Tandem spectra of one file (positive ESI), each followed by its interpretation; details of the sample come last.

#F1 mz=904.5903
peak(67.055, 307)[C5H7+] peak(69.070, 202)[C5H9+] peak(79.054, 117)[C6H7+] peak(81.070, 381)[C6H9+] peak(83.086, 166)[C6H11+] peak(93.070, 145)[C7H9+] peak(95.086, 313)[C7H11+] peak(97.101, 142)[C7H13+] peak(107.085, 73)[C8H11+] peak(109.101, 183)[C8H13+] peak(111.117, 51)[C8H15+] peak(121.101, 122)[C9H13+] peak(123.117, 105)[C9H15+] peak(135.117, 77)[C10H15+] peak(137.132, 49)[C10H17+] peak(188.092, 97)[C8H14NO4+] peak(220.037, 126)[C7H11NO5P+] peak(224.788, 88) peak(265.254, 88)[C18H33O+] peak(436.235, 49)[C23H34NO7+] peak(548.491, 49)[C31H66NO6+] peak(601.518, 999)
Assignment: C47H87NO13P+; most likely C47H86NO13P as [M+H]+. No structure assigned. Likely class: Glycerophospholipids. Observed at 8.2 min.
Chance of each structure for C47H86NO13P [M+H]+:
CCCCCC=CCC=CCCCCCCCC(=O)OC(COC(=O)CCCCCCCC=CCCCCCCCC)COP(=O)(O)OCCNCC1(O)OCC(O)C(O)C1O (in silico), p=0.21
CCCCCC=CCC=CCC=CCCCCCCC(=O)OC(COC(=O)CCCCCCCCCCCCCCC)COP(=O)(O)OCCNCC1(O)OCC(O)C(O)C1O, p=0.06
something else, p=0.73

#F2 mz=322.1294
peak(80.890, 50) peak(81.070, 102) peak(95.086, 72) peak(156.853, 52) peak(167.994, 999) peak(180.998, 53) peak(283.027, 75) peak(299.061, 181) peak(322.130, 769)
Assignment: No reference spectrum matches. Candidate ion formulas, none certain: C17H24NOS2+ (53% of fragment height). If right, neutral C17H23NOS2, [M+H]+. Assuming C17H24NOS2+: fragments: 167.994 C7H6NS2+, 95.086 C7H11+, 81.070 C6H9+. Observed at 6.2 min.

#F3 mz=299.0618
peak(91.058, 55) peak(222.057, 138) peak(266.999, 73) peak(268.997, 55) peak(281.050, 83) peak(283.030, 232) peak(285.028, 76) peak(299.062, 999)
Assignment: Likely metal adduct ion. Observed at 8.8 min.

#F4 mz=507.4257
peak(55.055, 103)[C4H7+] peak(57.071, 658)[C4H9+] peak(69.070, 27) peak(71.086, 340)[C5H11+] peak(73.065, 104)[C4H9O+] peak(83.086, 63)[C6H11+] peak(85.102, 200)[C6H13+] peak(87.044, 23) peak(89.060, 999) peak(99.117, 37) peak(101.096, 169)[C6H13O+] peak(107.071, 36) peak(117.091, 50)[C6H13O2+] peak(133.086, 117) peak(145.122, 56)[C8H17O2+] peak(303.340, 32)
Assignment: [M+H]+ of C28H58O7; a weak lead is CCCCCCCCCCCCOCCOCCOCCOCCOCCOCCOCCCC or something close to it. Likely class: Organooxygen compounds. Observed at 6.4 min.
Chance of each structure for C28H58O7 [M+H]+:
CCCCCCCCCCCCOCCOCCOCCOCCOCCOCCOCCCC, p=0.56
CCCCCCCCCCCCCCCCOCCOCCOCCOCCOCCOCCO, p=0.15
something else, p=0.29

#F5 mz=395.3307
peak(55.055, 49)[C4H7+] peak(57.071, 138)[C4H9+] peak(69.070, 999)[C5H9+] peak(81.071, 74)[C6H9+] peak(83.086, 268)[C6H11+] peak(95.086, 68)[C7H11+] peak(105.926, 38) peak(109.101, 50)[C8H13+] peak(143.087, 39) peak(157.101, 55)[C12H13+] peak(183.117, 38) peak(185.133, 42)[C14H17+] peak(199.148, 47)[C15H19+] peak(211.148, 83)[C16H19+] peak(224.237, 56) peak(251.179, 81)[C19H23+] peak(253.194, 48) peak(293.224, 68) peak(377.317, 74) peak(395.329, 68)[C28H43O+ (precursor)]
Assignment: C28H43O+; most likely C28H42O as [M+H]+. No structure assigned. Likely class: Steroids and steroid derivatives. Observed at 7.1 min.
Chance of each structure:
CC(C)C(C)C=CC(C)C1CC=C2C3=C(CCC21C)C1(C)CCC(O)CC1=CC3 as [M+H]+, p=0.17
Cerevisterol, CC(C)C(C)C=CC(C)C1CCC2C3=CC(O)C4(O)CC(O)CCC4(C)C3CCC21C as [M+H-2H2O]+, p=0.14
something else, p=0.69

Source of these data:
Listed for the study as a whole: Botrytis cinerea, Bacillus subtilis
MS platform: Q Exactive HF
Method: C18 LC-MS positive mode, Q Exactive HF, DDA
Data set: Botrytis-Bacillus - Interaction
